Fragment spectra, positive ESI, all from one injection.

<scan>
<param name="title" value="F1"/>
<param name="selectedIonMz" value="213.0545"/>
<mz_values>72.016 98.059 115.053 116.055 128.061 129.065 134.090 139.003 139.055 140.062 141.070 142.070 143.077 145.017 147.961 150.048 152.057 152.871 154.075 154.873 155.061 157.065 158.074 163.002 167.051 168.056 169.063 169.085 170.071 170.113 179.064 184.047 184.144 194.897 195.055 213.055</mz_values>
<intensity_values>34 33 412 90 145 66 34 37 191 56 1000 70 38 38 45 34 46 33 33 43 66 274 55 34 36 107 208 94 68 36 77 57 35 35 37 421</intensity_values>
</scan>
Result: Likely urolithin B, O=c1oc2cc(O)ccc2c2ccccc12 (C13H8O3, [M+H]+). Likely class: Coumarins and derivatives. Estimated probability 0.81. RT = 6.1 min.
Structure candidates for C13H8O3 [M+H]+, most likely first: urolithin B, O=c1oc2cc(O)ccc2c2ccccc12: 0.81; 4-hydroxybenzo[c]chromen-6-one, O=c1oc2c(O)cccc2c2ccccc12: 0.04; something else: 0.15
Assigned peaks: 115.053 C9H7+ (loss of C4H2O3); 128.061 C10H8+•; 139.055 C11H7+ (loss of C2H2O3); 141.070 C11H9+ (loss of C2O3); 157.065 C11H9O+ (loss of C2O2); 168.056 C12H8O+•; 169.063 C12H9O+ (loss of CO2); 213.055 precursor

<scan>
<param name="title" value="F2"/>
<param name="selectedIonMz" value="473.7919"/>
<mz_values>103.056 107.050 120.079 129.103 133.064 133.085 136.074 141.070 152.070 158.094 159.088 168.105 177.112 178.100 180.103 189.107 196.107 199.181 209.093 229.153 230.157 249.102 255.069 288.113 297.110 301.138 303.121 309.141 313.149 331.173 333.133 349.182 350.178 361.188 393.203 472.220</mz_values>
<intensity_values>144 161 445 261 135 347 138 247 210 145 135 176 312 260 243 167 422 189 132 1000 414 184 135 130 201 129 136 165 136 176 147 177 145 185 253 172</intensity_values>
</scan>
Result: Small ions: 141.070 C11H9+, 120.079 C8H10N+. Often a marker: 120.079 (phenylalanine immonium); isomers are possible. RT = 4.6 min

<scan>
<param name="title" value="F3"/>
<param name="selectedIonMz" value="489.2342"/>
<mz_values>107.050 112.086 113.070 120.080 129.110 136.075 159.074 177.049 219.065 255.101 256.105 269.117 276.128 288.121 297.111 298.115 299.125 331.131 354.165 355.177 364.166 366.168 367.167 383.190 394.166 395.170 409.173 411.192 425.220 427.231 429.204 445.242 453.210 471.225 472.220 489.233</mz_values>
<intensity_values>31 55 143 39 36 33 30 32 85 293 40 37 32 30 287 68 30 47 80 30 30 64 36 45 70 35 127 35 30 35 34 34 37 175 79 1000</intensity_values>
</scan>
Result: Losses from the precursor: H2O to 471.225, CO2 to 445.242, CH2O2 + H2O to 425.220. Small ions: 120.080 C8H10N+, 113.070 C5H9N2O+, 112.086 C5H10N3+. RT = 3.7 min

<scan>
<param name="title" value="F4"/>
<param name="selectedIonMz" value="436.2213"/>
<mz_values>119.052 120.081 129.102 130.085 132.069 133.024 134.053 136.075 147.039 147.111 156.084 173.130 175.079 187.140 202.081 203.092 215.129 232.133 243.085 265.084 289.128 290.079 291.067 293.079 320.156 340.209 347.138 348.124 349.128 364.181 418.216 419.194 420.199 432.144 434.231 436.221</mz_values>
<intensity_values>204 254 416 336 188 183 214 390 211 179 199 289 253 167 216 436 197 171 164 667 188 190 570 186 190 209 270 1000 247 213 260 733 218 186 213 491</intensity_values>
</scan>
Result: Tentative composition C25H30N3O4+. Estimated probability 0.72. RT = 3.7 min.
Assigned peaks: 120.081 C8H10N+; 129.102 C6H13N2O+; 130.085 C6H12NO2+; 133.024 C3H5N2O4+; 136.075 C8H10NO+; 147.039 C4H7N2O4+; 202.081 C7H12N3O4+; 215.129 C14H17NO+•; 232.133 C14H18NO2+; 289.128 C16H19NO4+•; 290.079 C18H12NO3+; 293.079 C18H13O4+; 347.138 C21H19N2O3+ (loss of C4H11NO); 348.124 C21H18NO4+ (loss of C4H12N2); 364.181 C25H22N3+ (loss of H8O4); 419.194 C25H27N2O4+ (loss of NH3); 436.221 precursor

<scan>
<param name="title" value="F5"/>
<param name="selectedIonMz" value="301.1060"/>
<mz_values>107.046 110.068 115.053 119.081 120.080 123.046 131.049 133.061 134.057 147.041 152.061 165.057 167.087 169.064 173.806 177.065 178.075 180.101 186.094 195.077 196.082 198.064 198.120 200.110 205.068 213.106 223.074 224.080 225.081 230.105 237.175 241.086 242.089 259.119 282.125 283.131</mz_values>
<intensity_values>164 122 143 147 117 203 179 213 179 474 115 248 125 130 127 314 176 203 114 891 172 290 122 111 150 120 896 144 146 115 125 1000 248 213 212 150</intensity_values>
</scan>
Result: Losses from the precursor: C2H4O2 to 241.086, C5H8O4 to 169.064. Small ions: 120.080 C8H10N+, 115.053 C9H7+. RT = 4.1 min

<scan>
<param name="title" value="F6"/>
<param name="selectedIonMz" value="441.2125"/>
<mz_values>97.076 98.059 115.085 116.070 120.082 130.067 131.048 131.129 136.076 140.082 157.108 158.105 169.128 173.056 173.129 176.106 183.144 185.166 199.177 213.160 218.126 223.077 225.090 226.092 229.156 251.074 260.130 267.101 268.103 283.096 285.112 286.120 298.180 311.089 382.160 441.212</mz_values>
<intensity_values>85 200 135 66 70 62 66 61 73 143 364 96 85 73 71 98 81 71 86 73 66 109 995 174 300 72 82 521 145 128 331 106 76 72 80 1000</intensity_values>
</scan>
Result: Small ions: 157.108 C6H13N4O+, 136.076 C8H10NO+, 131.129 C5H15N4+, 116.070 C5H10NO2+, 97.076 C5H9N2+. RT = 4.1 min

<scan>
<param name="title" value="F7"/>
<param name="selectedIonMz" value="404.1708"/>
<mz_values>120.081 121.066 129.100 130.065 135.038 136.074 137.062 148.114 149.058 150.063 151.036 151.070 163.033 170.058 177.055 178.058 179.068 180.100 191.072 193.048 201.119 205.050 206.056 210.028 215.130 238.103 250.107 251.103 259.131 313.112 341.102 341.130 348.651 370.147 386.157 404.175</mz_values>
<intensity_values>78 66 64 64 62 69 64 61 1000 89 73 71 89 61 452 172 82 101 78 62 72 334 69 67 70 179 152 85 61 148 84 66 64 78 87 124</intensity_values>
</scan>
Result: Small ions: 130.065 C9H8N+, 120.081 C8H10N+. RT = 4.2 min

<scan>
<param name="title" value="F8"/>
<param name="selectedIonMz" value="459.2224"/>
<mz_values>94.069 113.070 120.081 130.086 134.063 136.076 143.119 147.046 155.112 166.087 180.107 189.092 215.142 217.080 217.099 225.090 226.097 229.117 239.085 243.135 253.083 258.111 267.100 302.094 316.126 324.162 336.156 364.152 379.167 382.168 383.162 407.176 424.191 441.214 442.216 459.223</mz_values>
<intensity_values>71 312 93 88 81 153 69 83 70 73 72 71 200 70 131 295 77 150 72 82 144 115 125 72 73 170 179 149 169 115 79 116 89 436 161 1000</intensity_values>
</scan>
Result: Small ions: 136.076 C8H10NO+, 120.081 C8H10N+. Often a marker: 136.076 (tyrosine immonium), 120.081 (phenylalanine immonium); isomers are possible. RT = 3.5 min

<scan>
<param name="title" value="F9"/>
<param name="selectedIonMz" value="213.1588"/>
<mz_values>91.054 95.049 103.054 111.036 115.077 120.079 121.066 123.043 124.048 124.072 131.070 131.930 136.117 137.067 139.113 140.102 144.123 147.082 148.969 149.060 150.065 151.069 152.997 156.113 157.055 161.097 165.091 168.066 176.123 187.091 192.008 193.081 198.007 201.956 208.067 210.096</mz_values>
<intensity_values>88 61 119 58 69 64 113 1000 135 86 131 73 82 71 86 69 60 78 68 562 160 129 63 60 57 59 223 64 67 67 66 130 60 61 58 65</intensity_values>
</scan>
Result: Tentative composition C11H21N2O2+. Much of the strong signal is not assigned to this ion. RT = 3.8 min

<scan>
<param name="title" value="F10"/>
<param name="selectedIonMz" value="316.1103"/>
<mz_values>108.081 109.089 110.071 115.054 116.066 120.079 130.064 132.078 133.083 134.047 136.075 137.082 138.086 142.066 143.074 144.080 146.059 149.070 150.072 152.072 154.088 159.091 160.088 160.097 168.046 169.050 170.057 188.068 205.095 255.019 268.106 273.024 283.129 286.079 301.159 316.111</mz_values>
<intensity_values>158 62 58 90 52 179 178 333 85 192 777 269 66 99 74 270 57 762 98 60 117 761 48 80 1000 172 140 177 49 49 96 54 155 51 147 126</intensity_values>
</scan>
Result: Tentatively Omeprazole 4-desmethylthioether, COc1ccc2nc(SCc3[nH]cc(C)c(=O)c3C)[nH]c2c1 (C16H17N3O2S, [M+H]+). Likely class: Benzimidazoles. Estimated probability 0.60. RT = 3.7 min.
Structure candidates for C16H17N3O2S [M+H]+, most likely first: Omeprazole 4-desmethylthioether, COc1ccc2nc(SCc3[nH]cc(C)c(=O)c3C)[nH]c2c1: 0.60; something else: 0.40
Assigned peaks: 108.081 C7H10N+; 110.071 C5H8N3+; 115.054 C9H7+; 130.064 C9H8N+; 134.047 C7H6N2O+•; 136.075 C8H10NO+; 142.066 C10H8N+; 144.080 C10H10N+; 146.059 C9H8NO+; 149.070 C8H9N2O+; 159.091 C10H11N2+; 168.046 C8H10NOS+; 205.095 C11H13N2O2+; 268.106 C15H14N3O2+ (loss of CH4S); 283.129 C16H17N3O2+•; 316.111 precursor

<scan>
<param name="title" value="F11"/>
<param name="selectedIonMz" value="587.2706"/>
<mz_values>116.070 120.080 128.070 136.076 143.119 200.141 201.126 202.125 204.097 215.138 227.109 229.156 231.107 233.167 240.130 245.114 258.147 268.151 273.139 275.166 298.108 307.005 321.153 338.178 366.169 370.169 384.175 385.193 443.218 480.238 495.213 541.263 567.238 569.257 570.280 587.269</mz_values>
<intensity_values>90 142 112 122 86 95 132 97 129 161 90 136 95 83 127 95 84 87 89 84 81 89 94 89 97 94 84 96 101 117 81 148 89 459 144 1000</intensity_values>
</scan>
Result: Losses from the precursor: CH2O2 to 541.263. Small ions: 136.076 C8H10NO+, 128.070 C6H10NO2+, 120.080 C8H10N+, 116.070 C5H10NO2+. Often a marker: 136.076 (tyrosine immonium), 120.080 (phenylalanine immonium); isomers are possible. Formula candidates: C29H39N4O9+ (90% of fragment height). RT = 3.7 min

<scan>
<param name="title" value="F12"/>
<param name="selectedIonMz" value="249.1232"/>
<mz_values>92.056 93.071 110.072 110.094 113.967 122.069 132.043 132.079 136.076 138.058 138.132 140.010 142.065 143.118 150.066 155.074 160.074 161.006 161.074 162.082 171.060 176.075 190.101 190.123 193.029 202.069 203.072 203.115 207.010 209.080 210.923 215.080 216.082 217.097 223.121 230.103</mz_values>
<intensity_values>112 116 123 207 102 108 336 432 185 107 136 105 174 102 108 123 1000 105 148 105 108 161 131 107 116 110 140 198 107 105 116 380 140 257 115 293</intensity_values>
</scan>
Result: Tentative composition C13H17N2O3+. RT = 1.0 min

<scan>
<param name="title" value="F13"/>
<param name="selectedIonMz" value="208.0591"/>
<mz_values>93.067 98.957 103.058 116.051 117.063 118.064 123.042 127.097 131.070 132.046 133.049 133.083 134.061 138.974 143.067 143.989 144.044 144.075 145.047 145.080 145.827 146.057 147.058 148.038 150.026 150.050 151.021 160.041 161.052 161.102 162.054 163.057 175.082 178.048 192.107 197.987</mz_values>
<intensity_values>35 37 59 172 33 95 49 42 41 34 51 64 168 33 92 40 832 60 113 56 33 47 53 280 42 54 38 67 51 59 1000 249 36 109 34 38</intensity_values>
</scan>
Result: Tentative composition C10H10NO4+. This ion alone may not settle the call. Estimated probability 0.88. RT = 0.9 min.
Assigned peaks: 118.064 C8H8N+ (loss of C2H2O4); 144.044 C9H6NO+ (loss of CH2O2 + H2O); 148.038 C8H6NO2+ (loss of C2H4O2); 162.054 C9H8NO2+ (loss of CH2O2)

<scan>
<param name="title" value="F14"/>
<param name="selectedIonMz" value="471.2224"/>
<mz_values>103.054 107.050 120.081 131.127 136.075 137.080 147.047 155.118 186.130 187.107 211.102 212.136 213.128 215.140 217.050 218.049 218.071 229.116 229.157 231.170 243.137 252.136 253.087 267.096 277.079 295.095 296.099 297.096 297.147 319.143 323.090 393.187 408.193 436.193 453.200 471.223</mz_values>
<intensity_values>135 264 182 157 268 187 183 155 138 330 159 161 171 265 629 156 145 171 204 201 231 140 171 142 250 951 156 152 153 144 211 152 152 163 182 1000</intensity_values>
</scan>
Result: C24H31N4O6+; most likely C24H30N4O6 as [M+H]+. No structure assigned. A better scan would help confirm this. Estimated probability 0.71. RT = 3.9 min.
Assigned peaks: 103.054 C8H7+; 136.075 C8H10NO+; 137.080 C5H13O4+; 155.118 C8H15N2O+; 187.107 C8H15N2O3+; 211.102 C5H15N4O5+; 213.128 C15H17O+; 215.140 C13H17N3+•; 218.071 C14H8N3+; 229.116 C10H17N2O4+; 229.157 C16H21O+; 231.170 C11H23N2O3+; 243.137 C16H19O2+; 253.087 C19H11N+•; 267.096 C12H15N2O5+; 295.095 C18H15O4+; 297.096 C15H13N4O3+; 297.147 C19H21O3+; 319.143 C20H19N2O2+; 323.090 C19H15O5+; 393.187 C19H27N3O6+•; 471.223 precursor

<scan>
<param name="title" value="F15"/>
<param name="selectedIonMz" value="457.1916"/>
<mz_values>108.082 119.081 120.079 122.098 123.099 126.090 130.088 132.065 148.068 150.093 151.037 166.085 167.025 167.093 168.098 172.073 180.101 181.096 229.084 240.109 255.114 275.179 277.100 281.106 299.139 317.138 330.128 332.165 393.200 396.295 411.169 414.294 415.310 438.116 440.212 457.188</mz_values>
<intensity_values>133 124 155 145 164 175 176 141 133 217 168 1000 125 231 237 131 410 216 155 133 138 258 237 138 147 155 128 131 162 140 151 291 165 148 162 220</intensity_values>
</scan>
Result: Small ions: 132.065 C5H10NO3+. RT = 4.9 min

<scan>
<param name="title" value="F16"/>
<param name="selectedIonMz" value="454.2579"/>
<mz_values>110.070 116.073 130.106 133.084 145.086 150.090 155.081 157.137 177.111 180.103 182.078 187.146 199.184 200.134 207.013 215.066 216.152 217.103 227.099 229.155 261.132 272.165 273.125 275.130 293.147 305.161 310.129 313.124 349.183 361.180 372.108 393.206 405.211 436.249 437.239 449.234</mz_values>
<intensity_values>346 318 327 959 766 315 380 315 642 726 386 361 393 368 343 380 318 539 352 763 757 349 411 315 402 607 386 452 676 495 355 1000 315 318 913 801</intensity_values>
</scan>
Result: Tentative composition C24H37FNO6+. A better scan would help confirm this. RT = 4.5 min

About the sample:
Listed for the study as a whole: Homo sapiens, Rattus norvegicus
Acquired on: maXis
Preparation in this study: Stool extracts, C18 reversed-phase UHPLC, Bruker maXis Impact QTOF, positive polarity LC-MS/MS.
Material: stool
Method: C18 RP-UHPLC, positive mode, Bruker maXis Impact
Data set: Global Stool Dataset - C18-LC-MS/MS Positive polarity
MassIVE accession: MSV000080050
